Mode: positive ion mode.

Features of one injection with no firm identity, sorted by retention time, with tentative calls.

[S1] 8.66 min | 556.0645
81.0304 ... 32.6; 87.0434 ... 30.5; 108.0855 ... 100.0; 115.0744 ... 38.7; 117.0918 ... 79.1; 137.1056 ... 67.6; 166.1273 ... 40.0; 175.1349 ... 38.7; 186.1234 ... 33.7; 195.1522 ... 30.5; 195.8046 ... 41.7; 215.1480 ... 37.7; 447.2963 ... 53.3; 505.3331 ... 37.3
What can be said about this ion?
Small ions: 87.0434 C4H7O2+. No formula scored well. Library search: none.

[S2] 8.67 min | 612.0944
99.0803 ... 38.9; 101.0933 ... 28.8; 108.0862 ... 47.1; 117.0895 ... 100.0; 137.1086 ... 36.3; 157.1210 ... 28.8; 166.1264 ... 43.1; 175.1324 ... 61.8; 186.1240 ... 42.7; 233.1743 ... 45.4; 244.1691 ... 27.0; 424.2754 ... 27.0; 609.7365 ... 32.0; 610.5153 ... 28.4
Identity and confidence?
Small ions: 99.0803 C6H11O+. No formula scored well. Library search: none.

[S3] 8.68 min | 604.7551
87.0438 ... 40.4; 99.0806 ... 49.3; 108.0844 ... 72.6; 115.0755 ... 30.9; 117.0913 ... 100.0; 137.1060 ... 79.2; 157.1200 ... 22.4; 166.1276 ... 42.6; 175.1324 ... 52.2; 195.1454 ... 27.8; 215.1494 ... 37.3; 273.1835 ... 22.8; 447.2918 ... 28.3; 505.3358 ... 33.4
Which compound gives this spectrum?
Small ions: 117.0913 C6H13O2+, 115.0755 C6H11O2+, 99.0806 C6H11O+, 87.0438 C4H7O2+. No formula scored well. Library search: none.

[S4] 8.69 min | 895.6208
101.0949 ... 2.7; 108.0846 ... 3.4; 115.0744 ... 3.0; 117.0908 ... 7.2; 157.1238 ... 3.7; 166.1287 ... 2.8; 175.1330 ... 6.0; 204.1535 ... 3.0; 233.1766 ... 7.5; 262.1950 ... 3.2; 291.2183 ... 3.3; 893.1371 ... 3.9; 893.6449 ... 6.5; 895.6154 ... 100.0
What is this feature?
Small ions: 117.0908 C6H13O2+. No formula scored well. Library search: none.

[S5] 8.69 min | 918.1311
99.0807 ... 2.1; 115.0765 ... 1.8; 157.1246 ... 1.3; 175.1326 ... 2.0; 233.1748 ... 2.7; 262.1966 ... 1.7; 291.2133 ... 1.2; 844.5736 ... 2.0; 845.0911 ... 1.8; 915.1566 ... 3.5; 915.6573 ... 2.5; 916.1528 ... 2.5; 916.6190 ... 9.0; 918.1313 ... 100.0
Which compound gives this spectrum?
Small ions: 99.0807 C6H11O+. No formula scored well. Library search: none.

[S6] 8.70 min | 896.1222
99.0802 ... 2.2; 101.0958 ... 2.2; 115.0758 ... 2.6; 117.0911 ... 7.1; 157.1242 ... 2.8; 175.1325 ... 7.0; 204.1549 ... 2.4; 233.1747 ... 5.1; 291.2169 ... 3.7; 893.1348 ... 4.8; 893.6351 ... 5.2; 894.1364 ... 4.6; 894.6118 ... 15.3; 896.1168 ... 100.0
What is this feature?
Small ions: 117.0911 C6H13O2+, 115.0758 C6H11O2+, 101.0958 C6H13O+, 99.0802 C6H11O+. No formula scored well. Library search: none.

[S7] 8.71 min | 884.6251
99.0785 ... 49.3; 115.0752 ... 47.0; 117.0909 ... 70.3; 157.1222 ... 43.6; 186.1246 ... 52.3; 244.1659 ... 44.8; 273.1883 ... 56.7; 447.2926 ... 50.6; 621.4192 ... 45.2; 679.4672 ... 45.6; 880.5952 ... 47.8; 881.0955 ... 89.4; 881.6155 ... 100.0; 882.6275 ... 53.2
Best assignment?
Small ions: 157.1222 C9H17O2+, 117.0909 C6H13O2+, 115.0752 C6H11O2+. No formula scored well. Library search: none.

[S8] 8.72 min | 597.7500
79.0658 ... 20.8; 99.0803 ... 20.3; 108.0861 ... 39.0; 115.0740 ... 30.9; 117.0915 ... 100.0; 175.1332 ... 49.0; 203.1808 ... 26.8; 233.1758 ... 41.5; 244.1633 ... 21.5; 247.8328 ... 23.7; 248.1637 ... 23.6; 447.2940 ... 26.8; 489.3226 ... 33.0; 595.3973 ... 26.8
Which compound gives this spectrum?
Small ions: 117.0915 C6H13O2+, 99.0803 C6H11O+. No formula scored well. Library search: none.

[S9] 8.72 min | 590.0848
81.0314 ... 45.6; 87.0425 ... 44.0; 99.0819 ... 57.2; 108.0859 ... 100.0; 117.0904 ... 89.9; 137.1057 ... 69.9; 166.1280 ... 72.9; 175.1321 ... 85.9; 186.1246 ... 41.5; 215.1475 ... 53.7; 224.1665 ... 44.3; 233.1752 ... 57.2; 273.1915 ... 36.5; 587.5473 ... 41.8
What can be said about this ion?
No formula scored well. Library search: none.

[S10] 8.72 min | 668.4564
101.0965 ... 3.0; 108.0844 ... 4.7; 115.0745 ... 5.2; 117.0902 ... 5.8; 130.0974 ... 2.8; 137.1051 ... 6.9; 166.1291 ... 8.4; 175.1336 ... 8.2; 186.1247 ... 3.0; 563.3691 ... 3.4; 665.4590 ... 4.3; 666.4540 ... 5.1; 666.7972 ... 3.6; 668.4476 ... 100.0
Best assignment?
Small ions: 130.0974 C5H12N3O+, 101.0965 C6H13O+. No formula scored well. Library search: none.

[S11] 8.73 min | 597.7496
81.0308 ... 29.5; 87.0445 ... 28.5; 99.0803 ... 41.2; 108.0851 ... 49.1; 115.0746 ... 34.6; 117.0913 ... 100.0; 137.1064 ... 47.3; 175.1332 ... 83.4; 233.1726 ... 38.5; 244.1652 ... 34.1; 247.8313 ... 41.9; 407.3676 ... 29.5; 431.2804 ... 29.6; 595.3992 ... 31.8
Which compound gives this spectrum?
Small ions: 117.0913 C6H13O2+, 99.0803 C6H11O+, 87.0445 C4H7O2+. No formula scored well. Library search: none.

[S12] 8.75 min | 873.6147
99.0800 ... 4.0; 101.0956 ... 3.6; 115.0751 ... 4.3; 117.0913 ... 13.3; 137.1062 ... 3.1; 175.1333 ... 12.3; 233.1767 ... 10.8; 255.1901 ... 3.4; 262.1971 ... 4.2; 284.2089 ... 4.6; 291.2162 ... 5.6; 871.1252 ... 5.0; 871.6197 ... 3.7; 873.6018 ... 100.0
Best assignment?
Small ions: 117.0913 C6H13O2+, 115.0751 C6H11O2+. No formula scored well. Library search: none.

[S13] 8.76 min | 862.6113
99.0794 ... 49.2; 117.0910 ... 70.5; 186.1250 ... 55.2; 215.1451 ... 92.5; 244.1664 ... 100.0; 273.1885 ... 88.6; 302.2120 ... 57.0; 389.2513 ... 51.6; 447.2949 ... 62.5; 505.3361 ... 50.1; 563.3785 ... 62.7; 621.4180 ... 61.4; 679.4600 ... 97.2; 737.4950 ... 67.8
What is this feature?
Small ions: 117.0910 C6H13O2+. No formula scored well. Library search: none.

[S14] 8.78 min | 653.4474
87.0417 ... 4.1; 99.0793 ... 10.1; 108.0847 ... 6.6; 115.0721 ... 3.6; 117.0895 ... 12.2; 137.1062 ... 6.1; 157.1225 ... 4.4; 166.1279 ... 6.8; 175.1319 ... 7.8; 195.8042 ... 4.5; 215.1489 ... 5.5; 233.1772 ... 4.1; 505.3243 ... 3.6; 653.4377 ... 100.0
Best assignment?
Small ions: 157.1225 C9H17O2+. No formula scored well. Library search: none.

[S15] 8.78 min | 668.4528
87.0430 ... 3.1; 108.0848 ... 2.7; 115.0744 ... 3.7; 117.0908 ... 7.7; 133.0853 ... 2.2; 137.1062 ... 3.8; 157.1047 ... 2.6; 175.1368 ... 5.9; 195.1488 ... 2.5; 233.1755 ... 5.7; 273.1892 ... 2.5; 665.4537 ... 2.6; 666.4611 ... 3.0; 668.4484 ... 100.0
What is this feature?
Small ions: 117.0908 C6H13O2+. No formula scored well. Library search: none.
